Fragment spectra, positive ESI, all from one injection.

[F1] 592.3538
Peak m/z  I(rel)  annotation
547.337  62
205.107  143  C9H17O5+
177.112  232  C8H17O4+ (*CCOCCOCCOCCO)
161.081  61  C7H13O4+
133.086  767  C6H13O3+ (*CCOCCOCCO)
131.070  61  C6H11O3+
129.139  54
117.091  46  C6H13O2+
117.055  296  C5H9O3+
112.112  80
104.107  44
89.060  1000  C4H9O2+ (*CCOCCO)
87.044  118  C4H7O2+
84.081  85
Which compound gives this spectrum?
[M+NH4]+ of C25H50O14, probably COC(=O)COCCOCCOCCOCCOCCOCCOCCOCCOCCOCCOCCO. Class: Carboxylic acids and derivatives. Estimated probability 0.71. Observed at 2.8 min.
Candidates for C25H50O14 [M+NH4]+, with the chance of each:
COC(=O)COCCOCCOCCOCCOCCOCCOCCOCCOCCOCCOCCO (0.71)
none of these (0.29)

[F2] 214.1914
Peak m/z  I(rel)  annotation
214.191  1000  precursor
197.118  11
196.206  15
196.181  59  C11H22N3+ loss of H2O
196.133  38
149.042  23
137.133  25  C10H17+ loss of CH7N3O
114.055  36
95.085  194  C7H11+
83.086  23  C6H11+
81.070  193  C6H9+
Which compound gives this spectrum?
C11H24N3O+; most likely C11H23N3O as [M+H]+. No structure assigned. Estimated probability 0.89. Observed at 2.8 min.
Candidates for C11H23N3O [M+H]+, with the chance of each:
CCCCC(O)CC=CCCNC(=N)N (in silico) (0.08)
NC(N)=NCCCC(O)C1CCCCC1 (in silico) (0.03)
none of these (0.89)

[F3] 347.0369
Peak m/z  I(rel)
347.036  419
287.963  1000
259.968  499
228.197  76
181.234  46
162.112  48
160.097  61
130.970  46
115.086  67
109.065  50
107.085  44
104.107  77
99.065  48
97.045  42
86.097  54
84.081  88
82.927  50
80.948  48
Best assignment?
Reads as inorganic or metal-containing ion. Estimated probability 0.80. Observed at 2.9 min.

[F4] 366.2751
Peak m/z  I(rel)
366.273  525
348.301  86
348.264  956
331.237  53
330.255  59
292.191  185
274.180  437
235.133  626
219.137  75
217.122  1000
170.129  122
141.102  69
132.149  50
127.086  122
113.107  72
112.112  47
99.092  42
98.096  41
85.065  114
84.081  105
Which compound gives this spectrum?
Precursor loses H2O to 348.264. Ranked ion formulas (unconfirmed): C20H36N3O3+ (83% of fragment height). If right, neutral C20H35N3O3, [M+H]+. Under C20H36N3O3+: peaks explained: 348.264 C20H34N3O2+, 331.237 C20H31N2O2+, 330.255 C20H32N3O+, 292.191 C17H26NO3+, 274.180 C17H24NO2+, 235.133 C14H19O3+, 219.137 C14H19O2+, 170.129 C8H16N3O+, 141.102 C7H13N2O+, 132.149 C6H18N3+, 127.086 C6H11N2O+, 113.107 C6H13N2+, 112.112 C7H14N+, 99.092 C5H11N2+, 98.096 C6H12N+, 85.065 C5H9O+, 84.081 C5H10N+. Observed at 2.9 min.

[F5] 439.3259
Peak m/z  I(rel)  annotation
439.328  538  precursor
422.243  78
421.317  155  C23H41N4O3+ loss of H2O
354.217  123
337.191  204
233.128  89  C13H17N2O2+
216.102  139  C13H14NO2+
207.149  225  C12H19N2O+
190.122  1000  C12H16NO+
148.076  66  C9H10NO+
122.096  126  C8H12N+
114.102  96  C5H12N3+
105.070  188  C8H9+
86.060  40  C4H8NO+
What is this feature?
C23H43N4O4+; most likely C23H42N4O4 as [M+H]+. No structure assigned. A better scan would help confirm this. Estimated probability 0.84. Observed at 2.9 min.

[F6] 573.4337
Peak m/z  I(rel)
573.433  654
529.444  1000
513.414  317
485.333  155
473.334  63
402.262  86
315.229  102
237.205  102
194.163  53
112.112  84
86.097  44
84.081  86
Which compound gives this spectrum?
Precursor loses CO2 to 529.444, C2H4O2 to 513.414. By mass alone: 112.112 C7H14N+, 84.081 C5H10N+. Observed at 2.9 min.

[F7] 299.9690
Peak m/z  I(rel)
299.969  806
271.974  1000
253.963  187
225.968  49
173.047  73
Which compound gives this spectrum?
Reads as inorganic or metal-containing ion. Estimated probability 0.80. Observed at 2.9 min.

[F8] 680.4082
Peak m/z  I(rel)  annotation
449.145  41
419.852  43
288.072  41  C11H14NO8+
221.139  44  C10H21O5+
209.165  42
205.107  123  C9H17O5+
184.074  46
182.152  44
177.112  160  C8H17O4+
133.086  544  C6H13O3+
131.070  48  C6H11O3+
117.091  42  C6H13O2+
117.055  193  C5H9O3+
104.107  44
89.060  1000  C4H9O2+
87.044  151  C4H7O2+
What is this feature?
C29H62NO16+; most likely C29H58O16 as [M+NH4]+. No structure assigned. Estimated probability 0.82. Observed at 2.9 min.
Candidates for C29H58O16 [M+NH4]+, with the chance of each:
O=C(O)CCOCCOCCOCCOCCOCCOCCOCCOCCOCCOCCOCCOCCOCCO (0.21)
COC(=O)COCCOCCOCCOCCOCCOCCOCCOCCOCCOCCOCCOCCOCCO (0.11)
O=COCCOCCOCCOCCOCCOCCOCCOCCOCCOCCOCCOCCOCCOCCO (in silico) (0.04)
none of these (0.64)

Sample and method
Source: Tunicata
Instrument: Q Exactive
Preparation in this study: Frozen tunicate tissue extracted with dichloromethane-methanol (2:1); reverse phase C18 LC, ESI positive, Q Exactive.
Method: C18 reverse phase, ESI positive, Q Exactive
Material: tunicate tissue
Extract: dichloromethane-methanol (2:1)
Project: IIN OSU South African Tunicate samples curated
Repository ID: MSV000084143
